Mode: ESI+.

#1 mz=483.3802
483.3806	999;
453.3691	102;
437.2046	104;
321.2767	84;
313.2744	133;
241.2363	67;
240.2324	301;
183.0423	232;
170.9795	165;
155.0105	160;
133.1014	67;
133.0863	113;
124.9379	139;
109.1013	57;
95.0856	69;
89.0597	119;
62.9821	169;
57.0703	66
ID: Precursor loses CH2O to 453.3691. Low-mass fragments fit 133.1014 C10H13+, 133.0863 C6H13O3+, 109.1013 C8H13+, 95.0856 C7H11+, 89.0597 C4H9O2+, 57.0703 C4H9+. Possible markers: 133.0863 (polyethylene glycol unit), 89.0597 (polyethylene glycol unit). RT = 404 s

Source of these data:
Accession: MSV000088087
